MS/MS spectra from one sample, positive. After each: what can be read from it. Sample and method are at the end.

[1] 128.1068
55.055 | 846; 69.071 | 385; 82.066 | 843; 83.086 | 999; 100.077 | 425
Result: C7H14NO+; most likely C7H13NO as [M+H]+. No structure assigned. (p = 0.79). RT 27.8 min. Collision energy 30.
Candidates for C7H13NO [M+H]+, with the chance of each: N-Cyclohexylformamide, O=CNC1CCCCC1 0.30; Cyclohexanecarboxamide, NC(=O)C1CCCCC1 0.07; N-(3-ethylcyclopentylidene)hydroxylamine, CCC1CCC(=NO)C1 0.06; none of these 0.57
Fragment ions: 55.055 C4H7+ (C3H7NO lost); 69.071 C5H9+ (C2H5NO lost); 82.066 C5H8N+ (C2H6O lost); 83.086 C6H11+ (CH3NO lost); 100.077 C5H10NO+ (C2H4 lost)

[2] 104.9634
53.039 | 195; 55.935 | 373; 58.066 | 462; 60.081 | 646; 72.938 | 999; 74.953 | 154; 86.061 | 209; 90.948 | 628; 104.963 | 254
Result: Reads as iron adduct ion (FeCH5O2+). (p = 0.97). RT 27.8 min. Collision energy 30.

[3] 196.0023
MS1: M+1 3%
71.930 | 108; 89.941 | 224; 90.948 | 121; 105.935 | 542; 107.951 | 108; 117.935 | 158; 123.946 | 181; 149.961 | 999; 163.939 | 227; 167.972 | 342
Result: Likely inorganic or metal-containing ion. (p = 0.80). RT 27.8 min. Collision energy 30.

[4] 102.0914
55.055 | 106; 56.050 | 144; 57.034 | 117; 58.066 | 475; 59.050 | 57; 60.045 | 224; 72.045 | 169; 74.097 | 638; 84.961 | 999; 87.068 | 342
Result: Best ion formula, uncertain: C5H12NO+. (p = 0.84). RT 27.8 min. Collision energy 30.
Fragment ions: 55.055 C4H7+ (CH5NO lost); 56.050 C3H6N+ (C2H6O lost); 57.034 C3H5O+ (C2H7N lost); 58.066 C3H8N+ (C2H4O lost); 59.050 C3H7O+ (C2H5N lost); 60.045 C2H6NO+ (C3H6 lost); 72.045 C3H6NO+ (C2H6 lost); 74.097 C4H12N+ (CO lost)

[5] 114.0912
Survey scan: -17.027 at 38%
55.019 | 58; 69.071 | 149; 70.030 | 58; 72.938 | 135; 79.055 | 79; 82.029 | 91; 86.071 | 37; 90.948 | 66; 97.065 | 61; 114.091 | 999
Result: [M+H]+ of C6H11NO, probably Caprolactam, OC1=NCCCCC1. (p = 0.76). RT 27.8 min. Collision energy 30.
Candidates for C6H11NO [M+H]+, with the chance of each: Caprolactam, OC1=NCCCCC1 0.76; none of these 0.24
Fragment ions: 55.019 C3H3O+ (C3H9N lost); 69.071 C5H9+ (CH3NO lost); 70.030 C3H4NO+ (C3H8 lost); 79.055 C6H7+ (H2O + NH3 lost); 97.065 C6H9O+ (NH3 lost); 114.091 C6H12NO+ precursor

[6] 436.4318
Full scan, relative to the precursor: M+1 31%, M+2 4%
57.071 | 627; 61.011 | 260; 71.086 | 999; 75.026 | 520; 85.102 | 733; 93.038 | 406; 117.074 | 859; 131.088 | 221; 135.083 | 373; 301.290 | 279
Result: Low-mass fragments fit 85.102 C6H13+. No confident formula. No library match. RT 27.9 min. Collision energy 30.

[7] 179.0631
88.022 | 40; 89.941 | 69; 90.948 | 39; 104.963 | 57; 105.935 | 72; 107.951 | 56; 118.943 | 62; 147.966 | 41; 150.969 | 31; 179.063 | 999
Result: Likely inorganic or metal-containing ion. (p = 0.80). RT 27.9 min. Collision energy 30.

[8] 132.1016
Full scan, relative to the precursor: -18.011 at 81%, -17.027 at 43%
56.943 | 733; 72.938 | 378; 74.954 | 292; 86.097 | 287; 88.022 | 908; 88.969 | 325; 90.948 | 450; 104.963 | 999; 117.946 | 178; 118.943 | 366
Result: The ion is C6H14NO2+. Much of the strong signal is not assigned to this ion. RT 27.9 min. Collision energy 30.

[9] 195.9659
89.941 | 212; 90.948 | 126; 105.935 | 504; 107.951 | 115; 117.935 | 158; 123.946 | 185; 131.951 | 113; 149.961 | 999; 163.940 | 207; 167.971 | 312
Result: Likely inorganic or metal-containing ion. (p = 0.80). RT 27.9 min. Collision energy 30.

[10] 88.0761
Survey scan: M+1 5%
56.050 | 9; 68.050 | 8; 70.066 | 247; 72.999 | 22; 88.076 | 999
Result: The ion is C4H10NO+. (p = 0.92). RT 27.9 min. Collision energy 30.
Candidates, with the chance of each: Diethanolamine, OCCNCCO as [M+H-H2O]+ 0.28; 1,2-dimethylaziridin-2-ol, CN1CC1(C)O as [M+H]+ 0.05; 2-(1-Aziridinyl)ethanol, OCCN1CC1 as [M+H]+ 0.04; none of these 0.63
Fragment ions: 70.066 C4H8N+ (H2O lost); 88.076 C4H10NO+ precursor

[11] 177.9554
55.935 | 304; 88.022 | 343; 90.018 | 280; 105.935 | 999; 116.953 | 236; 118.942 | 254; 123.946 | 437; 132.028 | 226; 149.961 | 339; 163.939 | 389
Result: Likely inorganic or metal-containing ion. (p = 0.80). RT 27.9 min. Collision energy 30.

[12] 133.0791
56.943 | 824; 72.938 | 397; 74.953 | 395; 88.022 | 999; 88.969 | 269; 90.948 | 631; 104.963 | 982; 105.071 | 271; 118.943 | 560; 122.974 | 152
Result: Best ion formula, uncertain: C5H13N2S+. Much of the strong signal is not assigned to this ion. The spectrum may be mixed. RT 27.9 min. Collision energy 30.

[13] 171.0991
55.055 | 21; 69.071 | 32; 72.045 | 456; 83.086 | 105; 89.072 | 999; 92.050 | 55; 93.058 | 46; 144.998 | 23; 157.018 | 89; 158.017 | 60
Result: Best ion formula, uncertain: C12H12N+. The selected precursor is its M+1 isotope peak. RT 27.9 min. Collision energy 30.

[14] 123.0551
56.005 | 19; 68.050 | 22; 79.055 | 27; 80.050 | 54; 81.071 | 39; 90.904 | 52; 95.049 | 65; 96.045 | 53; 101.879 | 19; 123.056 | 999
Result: The ion is C6H7N2O+. RT 27.9 min. Collision energy 30.

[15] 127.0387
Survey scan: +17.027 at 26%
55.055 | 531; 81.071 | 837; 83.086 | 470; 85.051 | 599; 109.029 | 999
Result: The ion is C6H7O3+. RT 27.9 min. Collision energy 30.

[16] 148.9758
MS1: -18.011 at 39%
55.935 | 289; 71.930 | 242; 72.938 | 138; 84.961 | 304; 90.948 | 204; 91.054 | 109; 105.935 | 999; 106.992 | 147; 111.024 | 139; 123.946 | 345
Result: Likely inorganic or metal-containing ion. (p = 0.80). RT 27.9 min. Collision energy 30.

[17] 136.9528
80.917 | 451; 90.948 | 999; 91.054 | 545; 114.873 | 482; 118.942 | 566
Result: Likely inorganic or metal-containing ion. (p = 0.65). RT 27.9 min. Collision energy 30.

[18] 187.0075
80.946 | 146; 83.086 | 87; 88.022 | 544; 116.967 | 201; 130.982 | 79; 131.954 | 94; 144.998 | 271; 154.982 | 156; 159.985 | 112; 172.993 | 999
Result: Precursor loses CH4O to 154.982, C2H2O to 144.998. No confident formula. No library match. RT 27.9 min. Collision energy 30.

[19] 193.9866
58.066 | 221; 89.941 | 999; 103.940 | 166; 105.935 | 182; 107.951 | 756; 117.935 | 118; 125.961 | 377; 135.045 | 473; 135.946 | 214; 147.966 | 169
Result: Likely inorganic or metal-containing ion. (p = 0.80) The spectrum may be mixed. RT 27.9 min. Collision energy 30.

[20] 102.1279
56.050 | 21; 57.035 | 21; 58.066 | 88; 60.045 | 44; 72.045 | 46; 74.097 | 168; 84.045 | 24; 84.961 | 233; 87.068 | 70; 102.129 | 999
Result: Best ion formula, uncertain: C6H16N+. RT 27.9 min. Collision energy 30.

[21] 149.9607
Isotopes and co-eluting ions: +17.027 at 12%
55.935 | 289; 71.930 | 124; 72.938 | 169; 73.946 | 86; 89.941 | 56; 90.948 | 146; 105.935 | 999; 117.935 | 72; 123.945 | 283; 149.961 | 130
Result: Likely inorganic or metal-containing ion. (p = 0.80). RT 27.9 min. Collision energy 30.

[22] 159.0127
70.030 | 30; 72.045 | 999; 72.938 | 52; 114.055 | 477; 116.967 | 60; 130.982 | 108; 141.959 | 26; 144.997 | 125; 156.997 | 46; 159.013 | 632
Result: Likely inorganic or metal-containing ion. A better scan would help confirm this. (p = 0.78). RT 27.9 min. Collision energy 30.

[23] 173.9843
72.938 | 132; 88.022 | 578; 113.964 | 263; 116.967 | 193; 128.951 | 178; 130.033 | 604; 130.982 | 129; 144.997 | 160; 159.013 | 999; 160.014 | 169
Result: Likely inorganic or metal-containing ion. A better scan would help confirm this. (p = 0.78). RT 27.9 min. Collision energy 30.

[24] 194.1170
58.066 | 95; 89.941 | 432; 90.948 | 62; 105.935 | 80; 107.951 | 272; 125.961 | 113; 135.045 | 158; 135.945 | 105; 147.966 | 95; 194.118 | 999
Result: Best ion formula, uncertain: C11H16NO2+. RT 27.9 min. Collision energy 30.

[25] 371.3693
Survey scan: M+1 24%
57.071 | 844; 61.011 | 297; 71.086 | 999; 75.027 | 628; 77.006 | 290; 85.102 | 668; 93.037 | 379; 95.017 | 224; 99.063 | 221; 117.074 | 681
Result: Low-mass fragments fit 85.102 C6H13+. No confident formula. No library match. RT 27.9 min. Collision energy 30.

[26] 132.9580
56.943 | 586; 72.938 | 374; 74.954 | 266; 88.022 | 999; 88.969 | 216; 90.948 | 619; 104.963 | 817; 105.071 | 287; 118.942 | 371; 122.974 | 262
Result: Likely inorganic or metal-containing ion. (p = 0.80). RT 27.9 min. Collision energy 30.

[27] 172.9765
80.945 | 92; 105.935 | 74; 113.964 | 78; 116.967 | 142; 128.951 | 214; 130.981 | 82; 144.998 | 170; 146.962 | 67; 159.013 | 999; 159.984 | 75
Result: Likely inorganic or metal-containing ion. (p = 0.80). RT 27.9 min. Collision energy 30.

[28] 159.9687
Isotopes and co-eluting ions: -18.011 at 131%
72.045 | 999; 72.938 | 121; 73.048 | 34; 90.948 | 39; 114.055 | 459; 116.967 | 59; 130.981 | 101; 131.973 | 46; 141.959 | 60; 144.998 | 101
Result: Likely inorganic or metal-containing ion. A better scan would help confirm this. (p = 0.78). RT 27.9 min. Collision energy 30.

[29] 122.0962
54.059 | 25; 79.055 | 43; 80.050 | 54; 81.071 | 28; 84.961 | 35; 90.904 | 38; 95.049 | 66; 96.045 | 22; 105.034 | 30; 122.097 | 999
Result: The ion is C8H12N+. A better scan would help confirm this. RT 27.9 min. Collision energy 30.

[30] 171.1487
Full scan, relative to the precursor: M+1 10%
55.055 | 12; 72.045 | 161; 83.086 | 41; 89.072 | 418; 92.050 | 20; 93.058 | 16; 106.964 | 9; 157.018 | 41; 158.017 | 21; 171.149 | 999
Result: Tentatively 3-Cyclohexyl-1,1-dimethylurea, CN(C)C(=O)NC1CCCCC1 (C9H18N2O, [M+H]+). (p = 0.65). RT 27.9 min. Collision energy 30.
Candidates for C9H18N2O [M+H]+, with the chance of each: 3-Cyclohexyl-1,1-dimethylurea, CN(C)C(=O)NC1CCCCC1 0.65; none of these 0.35
Fragment ions: 72.045 C3H6NO+ (C6H13N lost); 83.086 C6H11+ (C3H8N2O lost); 89.072 C3H9N2O+ (C6H10 lost); 92.050 C6H6N+ (C3H13NO lost); 171.149 C9H19N2O+ precursor

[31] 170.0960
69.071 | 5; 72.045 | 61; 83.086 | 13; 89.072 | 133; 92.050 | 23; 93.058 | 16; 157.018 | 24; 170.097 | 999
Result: The ion is C12H12N+. RT 28.0 min. Collision energy 30.

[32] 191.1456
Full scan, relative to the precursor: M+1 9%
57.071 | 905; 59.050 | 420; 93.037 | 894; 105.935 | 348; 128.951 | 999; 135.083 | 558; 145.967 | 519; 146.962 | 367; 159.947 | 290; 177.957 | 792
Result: Precursor loses C4H8 to 135.083. No confident formula. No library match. RT 28.0 min. Collision energy 30.

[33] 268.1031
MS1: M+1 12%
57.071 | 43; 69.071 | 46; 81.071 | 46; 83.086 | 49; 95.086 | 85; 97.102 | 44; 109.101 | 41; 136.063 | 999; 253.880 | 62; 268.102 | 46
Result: Tentatively Adenosine, Nc1ncnc2c1ncn2C1OC(CO)C(O)C1O (C10H13N5O4, [M+H]+). (p = 0.54). RT 28.0 min. Collision energy 30.
Candidates for C10H13N5O4 [M+H]+, with the chance of each: Adenosine, Nc1ncnc2c1ncn2C1OC(CO)C(O)C1O 0.54; none of these 0.46
Fragment ions: 57.071 C4H9+; 69.071 C5H9+ (C5H5N5O4 lost); 81.071 C6H9+ (C4H5N5O4 lost); 83.086 C6H11+ (C4H3N5O4 lost); 95.086 C7H11+ (C3H3N5O4 lost); 97.102 C7H13+ (C3HN5O4 lost); 136.063 C5H6N5+ (C5H8O4 lost); 268.102 C10H14N5O4+ precursor

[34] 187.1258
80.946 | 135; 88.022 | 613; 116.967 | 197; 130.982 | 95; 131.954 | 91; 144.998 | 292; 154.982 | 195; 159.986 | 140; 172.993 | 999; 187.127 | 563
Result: C9H19N2S+; most likely C9H18N2S as [M+H]+. No structure assigned. Much of the strong signal is not assigned to this ion. The spectrum may be mixed. RT 28.0 min. Collision energy 30.

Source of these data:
Organism: Homo sapiens
MS platform: Agilent 6545 QTOF
Preparation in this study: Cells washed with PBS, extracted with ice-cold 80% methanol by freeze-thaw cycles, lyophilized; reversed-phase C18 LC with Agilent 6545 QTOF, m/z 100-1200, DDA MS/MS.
Sample: strain: MDA-MB-231; genotype: control (empty vector); extract: 80% methanol; material: breast cancer cells; chromatography: Reversed phase; Agilent InfityLab Poroshell 120 SB-C18 (100 x 2.1mm, 2.7um)
Dataset: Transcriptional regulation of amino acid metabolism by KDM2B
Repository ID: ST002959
